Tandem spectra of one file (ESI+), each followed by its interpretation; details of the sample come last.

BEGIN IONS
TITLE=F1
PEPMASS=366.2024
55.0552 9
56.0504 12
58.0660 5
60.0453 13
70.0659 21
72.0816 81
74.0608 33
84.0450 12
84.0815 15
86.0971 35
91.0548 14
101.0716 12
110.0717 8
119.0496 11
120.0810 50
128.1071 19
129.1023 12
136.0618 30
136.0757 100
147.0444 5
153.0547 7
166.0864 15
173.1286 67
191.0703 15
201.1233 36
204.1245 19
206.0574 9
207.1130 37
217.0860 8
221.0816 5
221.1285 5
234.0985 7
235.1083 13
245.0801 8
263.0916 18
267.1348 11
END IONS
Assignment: Tentatively Thr-Val-Phe, CC(C)C(NC(=O)C(N)C(C)O)C(=O)NC(Cc1ccccc1)C(=O)O or a related isomer (C18H27N3O5, [M+H]+). Class: Polypeptides. Collision energy 27.5.
Ranked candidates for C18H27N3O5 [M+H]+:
  Thr-Val-Phe, CC(C)C(NC(=O)C(N)C(C)O)C(=O)NC(Cc1ccccc1)C(=O)O 0.56
  Val-Thr-Phe, CC(C)C(N)C(=O)NC(C(=O)NC(Cc1ccccc1)C(=O)O)C(C)O 0.03
  other 0.41
Assigned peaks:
  55.0552 = C4H7+
  56.0504 = C3H6N+
  58.0660 = C3H8N+
  60.0453 = C2H6NO+
  70.0659 = C4H8N+
  72.0816 = C4H10N+
  74.0608 = C3H8NO+
  84.0450 = C4H6NO+
  84.0815 = C5H10N+
  86.0971 = C5H12N+
  91.0548 = C7H7+
  101.0716 = C4H9N2O+
  110.0717 = C5H8N3+
  119.0496 = C8H7O+
  120.0810 = C8H10N+
  128.1071 = C7H14NO+
  129.1023 = C6H13N2O+
  136.0757 = C8H10NO+
  147.0444 = C9H7O2+
  153.0547 = C8H9O3+
  166.0864 = C9H12NO2+
  173.1286 = C8H17N2O2+
  191.0703 = C11H11O3+
  201.1233 = C9H17N2O3+
  207.1130 = C11H15N2O2+
  217.0860 = C13H13O3+
  221.0816 = C12H13O4+
  221.1285 = C12H17N2O2+
  235.1083 = C12H15N2O3+
  263.0916 = C14H15O5+
  267.1348 = C13H19N2O4+ (loss of C5H9NO)

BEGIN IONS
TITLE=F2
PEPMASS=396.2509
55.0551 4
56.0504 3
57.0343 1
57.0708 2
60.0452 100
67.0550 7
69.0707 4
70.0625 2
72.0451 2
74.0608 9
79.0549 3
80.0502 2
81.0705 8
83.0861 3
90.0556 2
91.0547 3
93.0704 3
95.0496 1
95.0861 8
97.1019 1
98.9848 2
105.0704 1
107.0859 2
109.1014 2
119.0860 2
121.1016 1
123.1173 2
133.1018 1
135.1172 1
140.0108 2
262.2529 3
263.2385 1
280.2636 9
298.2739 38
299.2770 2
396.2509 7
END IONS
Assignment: Tentatively the lipid SPBP 18:1;O3 (C18H38NO6P, [M+H]+). Collision energy 27.5.
Assigned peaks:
  60.0452 = C2H6NO+
  67.0550 = C5H7+
  69.0707 = C5H9+
  74.0608 = C3H8NO+
  81.0705 = C6H9+
  95.0861 = C7H11+
  298.2739 = C18H36NO2+ (loss of H3PO4)
  396.2509 = C18H39NO6P+ precursor

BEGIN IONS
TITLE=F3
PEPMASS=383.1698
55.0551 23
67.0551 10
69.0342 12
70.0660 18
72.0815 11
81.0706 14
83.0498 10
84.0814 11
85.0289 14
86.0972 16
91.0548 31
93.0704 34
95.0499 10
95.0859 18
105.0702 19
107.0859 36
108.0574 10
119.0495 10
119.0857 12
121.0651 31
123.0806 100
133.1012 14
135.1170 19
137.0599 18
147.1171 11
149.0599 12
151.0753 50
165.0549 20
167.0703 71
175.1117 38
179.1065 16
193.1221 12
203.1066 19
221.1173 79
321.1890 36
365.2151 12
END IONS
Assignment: Losses from the precursor: C6H10O5 to 221.1173, C6H12O6 to 203.1066. Small ions: 147.1171 C11H15+, 137.0599 C8H9O2+, 135.1170 C10H15+, 133.1012 C10H13+, 123.0806 C8H11O+, 121.0651 C8H9O+, 119.0857 C9H11+, 107.0859 C8H11+, 105.0702 C8H9+, 95.0859 C7H11+, 93.0704 C7H9+, 91.0548 C7H7+, 85.0289 C4H5O2+, 84.0814 C5H10N+. Often a marker: 91.0548 (benzyl or tropylium); isomers are possible. Collision energy 27.5.

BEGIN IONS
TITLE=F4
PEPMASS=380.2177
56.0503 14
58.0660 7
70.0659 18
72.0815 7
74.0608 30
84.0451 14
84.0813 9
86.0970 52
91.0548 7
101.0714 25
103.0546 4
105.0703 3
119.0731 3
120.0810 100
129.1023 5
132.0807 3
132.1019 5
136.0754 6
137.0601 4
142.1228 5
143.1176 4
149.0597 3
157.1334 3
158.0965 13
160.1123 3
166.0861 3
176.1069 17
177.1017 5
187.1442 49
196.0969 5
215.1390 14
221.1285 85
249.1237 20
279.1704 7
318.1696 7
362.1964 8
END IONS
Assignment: C19H30N3O5+; most likely C19H29N3O5 as [M+H]+. No structure assigned. Class: Polypeptides. Collision energy 27.5.
Ranked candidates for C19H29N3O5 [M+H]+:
  Thr-Phe-Ile, CCC(C)C(NC(=O)C(Cc1ccccc1)NC(=O)C(N)C(C)O)C(=O)O 0.16
  Thr-Phe-Leu, CC(C)CC(NC(=O)C(Cc1ccccc1)NC(=O)C(N)C(C)O)C(=O)O 0.05
  other 0.79
Assigned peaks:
  56.0503 = C3H6N+
  58.0660 = C3H8N+
  70.0659 = C4H8N+
  72.0815 = C4H10N+
  74.0608 = C3H8NO+
  84.0451 = C4H6NO+
  84.0813 = C5H10N+
  86.0970 = C5H12N+
  91.0548 = C7H7+
  101.0714 = C4H9N2O+
  120.0810 = C8H10N+
  129.1023 = C6H13N2O+
  132.1019 = C6H14NO2+
  136.0754 = C8H10NO+
  142.1228 = C8H16NO+
  143.1176 = C7H15N2O+
  158.0965 = C11H12N+
  176.1069 = C11H14NO+
  177.1017 = C10H13N2O+
  187.1442 = C9H19N2O2+
  196.0969 = C10H14NO3+
  215.1390 = C10H19N2O3+
  221.1285 = C12H17N2O2+
  249.1237 = C13H17N2O3+
  279.1704 = C15H23N2O3+
  318.1696 = C18H24NO4+ (loss of CH6N2O)

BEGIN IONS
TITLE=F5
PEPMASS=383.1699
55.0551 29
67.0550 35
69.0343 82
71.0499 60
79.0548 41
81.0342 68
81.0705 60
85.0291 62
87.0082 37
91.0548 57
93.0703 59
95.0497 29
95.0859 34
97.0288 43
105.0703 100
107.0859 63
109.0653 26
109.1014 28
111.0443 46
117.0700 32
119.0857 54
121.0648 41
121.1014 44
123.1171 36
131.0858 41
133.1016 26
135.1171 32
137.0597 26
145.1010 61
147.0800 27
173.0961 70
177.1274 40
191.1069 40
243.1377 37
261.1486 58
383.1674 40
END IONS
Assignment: Small ions: 145.1010 C11H13+, 135.1171 C10H15+, 133.1016 C10H13+, 131.0858 C10H11+, 123.1171 C9H15+, 121.1014 C9H13+, 121.0648 C8H9O+, 119.0857 C9H11+, 117.0700 C9H9+, 111.0443 C6H7O2+, 109.1014 C8H13+, 109.0653 C7H9O+, 107.0859 C8H11+, 105.0703 C8H9+, 97.0288 C5H5O2+, 95.0859 C7H11+, 95.0497 C6H7O+, 93.0703 C7H9+, 91.0548 C7H7+, 87.0082 C3H3O3+. Often a marker: 91.0548 (benzyl or tropylium); isomers are possible. Collision energy 27.5.

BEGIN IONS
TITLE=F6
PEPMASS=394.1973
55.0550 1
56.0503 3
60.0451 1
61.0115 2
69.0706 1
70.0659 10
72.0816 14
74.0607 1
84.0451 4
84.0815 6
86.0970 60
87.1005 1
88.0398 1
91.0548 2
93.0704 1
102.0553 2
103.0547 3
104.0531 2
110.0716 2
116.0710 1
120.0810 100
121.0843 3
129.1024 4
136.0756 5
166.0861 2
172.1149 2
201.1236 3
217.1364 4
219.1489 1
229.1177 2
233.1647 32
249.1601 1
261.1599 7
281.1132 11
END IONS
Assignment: Tentatively Ile-Phe-Asp, CCC(C)C(N)C(=O)NC(Cc1ccccc1)C(=O)NC(CC(=O)O)C(=O)O or a related isomer (C19H27N3O6, [M+H]+). Class: Carboxylic acids and derivatives. Collision energy 27.5.
Ranked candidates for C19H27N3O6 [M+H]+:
  Ile-Phe-Asp, CCC(C)C(N)C(=O)NC(Cc1ccccc1)C(=O)NC(CC(=O)O)C(=O)O 0.51
  Leu-Phe-Asp, CC(C)CC(N)C(=O)NC(Cc1ccccc1)C(=O)NC(CC(=O)O)C(=O)O 0.09
  other 0.40
Assigned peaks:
  70.0659 = C4H8N+
  72.0816 = C4H10N+
  84.0451 = C4H6NO+
  84.0815 = C5H10N+
  86.0970 = C5H12N+
  120.0810 = C8H10N+
  136.0756 = C8H10NO+
  233.1647 = C14H21N2O+
  261.1599 = C15H21N2O2+
  281.1132 = C13H17N2O5+

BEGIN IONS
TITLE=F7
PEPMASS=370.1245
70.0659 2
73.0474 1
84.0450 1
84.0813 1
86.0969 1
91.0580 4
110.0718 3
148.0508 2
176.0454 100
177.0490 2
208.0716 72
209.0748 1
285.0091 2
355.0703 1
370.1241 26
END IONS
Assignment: Losses from the precursor: C6H10O5 to 208.0716. Ranked ion formulas (unconfirmed): C15H20N3O8+, score 0.83. Top candidate: [M+H]+ of C15H19N3O8. If C15H20N3O8+: fragment formulas: 208.0716 C9H10N3O3+, 176.0454 C8H6N3O2+. Collision energy 27.5.

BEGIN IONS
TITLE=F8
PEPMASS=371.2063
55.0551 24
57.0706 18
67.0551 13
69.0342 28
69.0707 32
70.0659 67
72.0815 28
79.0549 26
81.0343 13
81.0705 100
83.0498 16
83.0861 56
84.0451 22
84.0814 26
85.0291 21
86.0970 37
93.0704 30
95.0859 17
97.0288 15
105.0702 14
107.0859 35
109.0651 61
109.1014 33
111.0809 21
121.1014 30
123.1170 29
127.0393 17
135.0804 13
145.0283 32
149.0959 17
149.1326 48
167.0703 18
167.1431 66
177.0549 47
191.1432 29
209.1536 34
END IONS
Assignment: Losses from the precursor: C6H10O5 to 209.1536, C6H12O6 to 191.1432. Small ions: 167.1431 C11H19O+, 149.1326 C11H17+, 149.0959 C10H13O+, 135.0804 C9H11O+, 127.0393 C6H7O3+, 123.1170 C9H15+, 121.1014 C9H13+, 111.0809 C7H11O+, 109.1014 C8H13+, 109.0651 C7H9O+, 107.0859 C8H11+, 105.0702 C8H9+, 97.0288 C5H5O2+, 95.0859 C7H11+, 93.0704 C7H9+, 86.0970 C5H12N+. Often a marker: 86.0970 (leucine or isoleucine immonium); isomers are possible. Collision energy 27.5.

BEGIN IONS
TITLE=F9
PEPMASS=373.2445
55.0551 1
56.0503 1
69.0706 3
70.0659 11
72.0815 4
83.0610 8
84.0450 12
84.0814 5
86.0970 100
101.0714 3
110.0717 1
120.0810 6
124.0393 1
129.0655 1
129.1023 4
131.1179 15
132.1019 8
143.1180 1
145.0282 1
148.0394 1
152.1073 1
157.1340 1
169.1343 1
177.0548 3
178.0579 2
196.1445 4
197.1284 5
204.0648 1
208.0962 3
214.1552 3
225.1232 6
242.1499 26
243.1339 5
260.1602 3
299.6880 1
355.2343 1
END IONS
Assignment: Tentatively Gln-Leu-Ile, CCC(C)C(NC(=O)C(CC(C)C)NC(=O)C(N)CCC(N)=O)C(=O)O or a related isomer (C17H32N4O5, [M+H]+). Class: Carboxylic acids and derivatives. Collision energy 27.5.
Assigned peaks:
  70.0659 = C4H8N+
  83.0610 = C4H7N2+
  84.0450 = C4H6NO+
  84.0814 = C5H10N+
  86.0970 = C5H12N+
  120.0810 = C8H10N+
  131.1179 = C6H15N2O+
  132.1019 = C6H14NO2+
  197.1284 = C10H17N2O2+
  225.1232 = C11H17N2O3+
  242.1499 = C11H20N3O3+
  243.1339 = C11H19N2O4+

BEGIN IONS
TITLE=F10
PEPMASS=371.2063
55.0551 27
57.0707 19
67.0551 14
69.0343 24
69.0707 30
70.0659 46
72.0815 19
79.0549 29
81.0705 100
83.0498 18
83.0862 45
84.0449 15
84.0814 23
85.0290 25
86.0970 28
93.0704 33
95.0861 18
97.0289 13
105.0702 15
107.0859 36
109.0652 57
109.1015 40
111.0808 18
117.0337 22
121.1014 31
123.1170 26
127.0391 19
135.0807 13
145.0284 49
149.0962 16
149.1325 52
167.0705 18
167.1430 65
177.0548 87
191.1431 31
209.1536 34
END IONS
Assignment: Losses from the precursor: C6H10O5 to 209.1536, C6H12O6 to 191.1431. Small ions: 167.1430 C11H19O+, 167.0705 C9H11O3+, 149.1325 C11H17+, 149.0962 C10H13O+, 135.0807 C9H11O+, 127.0391 C6H7O3+, 123.1170 C9H15+, 121.1014 C9H13+, 111.0808 C7H11O+, 109.1015 C8H13+, 109.0652 C7H9O+, 107.0859 C8H11+, 105.0702 C8H9+, 97.0289 C5H5O2+, 95.0861 C7H11+, 93.0704 C7H9+, 86.0970 C5H12N+, 84.0449 C4H6NO+. Often a marker: 86.0970 (leucine or isoleucine immonium); isomers are possible. Collision energy 27.5.

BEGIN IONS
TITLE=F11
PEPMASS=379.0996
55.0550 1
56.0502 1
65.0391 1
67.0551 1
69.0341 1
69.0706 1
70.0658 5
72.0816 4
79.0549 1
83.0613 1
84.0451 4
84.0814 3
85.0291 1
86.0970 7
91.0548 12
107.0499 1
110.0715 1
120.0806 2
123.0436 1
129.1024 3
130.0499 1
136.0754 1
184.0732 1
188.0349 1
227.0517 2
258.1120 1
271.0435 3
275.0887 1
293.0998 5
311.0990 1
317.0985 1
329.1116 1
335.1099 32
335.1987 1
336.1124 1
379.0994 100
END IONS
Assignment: Losses from the precursor: CO2 to 335.1099, C3H2O3 to 293.0998. Small ions: 129.1024 C6H13N2O+, 120.0806 C8H10N+, 91.0548 C7H7+, 86.0970 C5H12N+. Often a marker: 91.0548 (benzyl or tropylium); isomers are possible. Ranked ion formulas (unconfirmed): C14H15N6O7+, score 0.29. Collision energy 27.5.

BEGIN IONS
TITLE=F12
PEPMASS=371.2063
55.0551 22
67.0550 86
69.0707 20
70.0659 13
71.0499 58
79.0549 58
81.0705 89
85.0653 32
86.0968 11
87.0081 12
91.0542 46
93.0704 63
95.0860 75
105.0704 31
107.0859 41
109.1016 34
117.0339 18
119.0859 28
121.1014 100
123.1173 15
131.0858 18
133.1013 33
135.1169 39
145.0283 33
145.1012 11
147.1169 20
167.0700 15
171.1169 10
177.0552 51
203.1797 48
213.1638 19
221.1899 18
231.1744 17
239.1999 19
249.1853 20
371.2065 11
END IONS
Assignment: Small ions: 171.1169 C13H15+, 147.1169 C11H15+, 145.1012 C11H13+, 135.1169 C10H15+, 133.1013 C10H13+, 131.0858 C10H11+, 123.1173 C9H15+, 121.1014 C9H13+, 119.0859 C9H11+, 109.1016 C8H13+, 107.0859 C8H11+, 105.0704 C8H9+, 95.0860 C7H11+, 93.0704 C7H9+, 91.0542 C7H7+, 87.0081 C3H3O3+, 86.0968 C5H12N+, 85.0653 C5H9O+. Often a marker: 91.0542 (benzyl or tropylium); isomers are possible. Collision energy 27.5.

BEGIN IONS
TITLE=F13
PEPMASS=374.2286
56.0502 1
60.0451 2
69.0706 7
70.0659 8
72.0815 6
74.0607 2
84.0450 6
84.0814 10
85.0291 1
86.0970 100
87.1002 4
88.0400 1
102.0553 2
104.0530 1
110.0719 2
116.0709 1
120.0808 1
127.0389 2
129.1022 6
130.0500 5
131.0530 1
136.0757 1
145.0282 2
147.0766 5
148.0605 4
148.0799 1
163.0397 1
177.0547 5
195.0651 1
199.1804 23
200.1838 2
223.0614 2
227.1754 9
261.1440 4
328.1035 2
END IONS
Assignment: Tentatively Ile-Ile-Glu, CCC(C)C(N)C(=O)NC(C(=O)NC(CCC(=O)O)C(=O)O)C(C)CC or a related isomer (C17H31N3O6, [M+H]+). Collision energy 27.5.
Ranked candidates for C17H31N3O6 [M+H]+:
  Ile-Ile-Glu, CCC(C)C(N)C(=O)NC(C(=O)NC(CCC(=O)O)C(=O)O)C(C)CC 0.16
  Leu-Leu-Glu, CC(C)CC(N)C(=O)NC(CC(C)C)C(=O)NC(CCC(=O)O)C(=O)O 0.10
  Ile-Leu-Glu, CCC(C)C(N)C(=O)NC(CC(C)C)C(=O)NC(CCC(=O)O)C(=O)O 0.07
  Leu-Ile-Glu, CCC(C)C(NC(=O)C(N)CC(C)C)C(=O)NC(CCC(=O)O)C(=O)O 0.05
  other 0.62
Assigned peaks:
  69.0706 = C5H9+
  70.0659 = C4H8N+
  72.0815 = C4H10N+
  84.0450 = C4H6NO+
  84.0814 = C5H10N+
  86.0970 = C5H12N+
  129.1022 = C6H13N2O+
  130.0500 = C5H8NO3+
  147.0766 = C5H11N2O3+
  148.0605 = C5H10NO4+
  177.0547 = C10H9O3+
  199.1804 = C11H23N2O+
  227.1754 = C12H23N2O2+

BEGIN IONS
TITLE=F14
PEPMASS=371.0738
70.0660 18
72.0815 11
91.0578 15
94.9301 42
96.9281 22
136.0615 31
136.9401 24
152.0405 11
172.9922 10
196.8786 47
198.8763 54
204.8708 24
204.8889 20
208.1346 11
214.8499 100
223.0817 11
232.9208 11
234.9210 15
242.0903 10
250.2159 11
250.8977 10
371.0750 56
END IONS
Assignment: Likely inorganic or metal-containing ion. Collision energy 27.5.

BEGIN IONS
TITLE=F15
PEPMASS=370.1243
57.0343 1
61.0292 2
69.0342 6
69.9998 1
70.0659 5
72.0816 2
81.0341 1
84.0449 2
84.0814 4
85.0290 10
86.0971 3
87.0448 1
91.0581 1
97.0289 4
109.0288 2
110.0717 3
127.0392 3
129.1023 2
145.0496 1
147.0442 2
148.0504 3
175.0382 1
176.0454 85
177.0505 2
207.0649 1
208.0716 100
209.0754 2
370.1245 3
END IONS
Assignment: Losses from the precursor: C6H10O5 to 208.0716. Ranked ion formulas (unconfirmed): C15H20N3O8+, score 0.77. Top candidate: [M+H]+ of C15H19N3O8. If C15H20N3O8+: peaks explained: 208.0716 C9H10N3O3+, 176.0454 C8H6N3O2+, 97.0289 C5H5O2+, 85.0290 C4H5O2+, 70.0659 C4H8N+, 69.0342 C4H5O+. Collision energy 27.5.

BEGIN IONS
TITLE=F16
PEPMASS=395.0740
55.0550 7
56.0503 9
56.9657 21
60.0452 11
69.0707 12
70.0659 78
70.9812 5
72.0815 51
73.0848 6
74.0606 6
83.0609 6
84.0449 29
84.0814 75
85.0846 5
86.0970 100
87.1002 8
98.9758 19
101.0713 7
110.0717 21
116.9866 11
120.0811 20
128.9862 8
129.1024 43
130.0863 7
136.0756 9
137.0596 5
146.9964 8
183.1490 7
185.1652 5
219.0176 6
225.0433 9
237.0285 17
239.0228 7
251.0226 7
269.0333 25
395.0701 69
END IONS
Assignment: Small ions: 136.0756 C8H10NO+, 130.0863 C6H12NO2+, 129.1024 C6H13N2O+, 120.0811 C8H10N+, 110.0717 C5H8N3+, 101.0713 C4H9N2O+, 86.0970 C5H12N+, 84.0449 C4H6NO+, 83.0609 C4H7N2+, 74.0606 C3H8NO+. Often a marker: 120.0811 (phenylalanine immonium), 110.0717 (histidine immonium), 86.0970 (leucine or isoleucine immonium); isomers are possible. Collision energy 27.5.

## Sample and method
Species named by the depositors: Portulaca oleracea
MS platform: Q Exactive
Data set: Reference metabolome of Portulaca oleracea, several tissues, redundant spectra removed
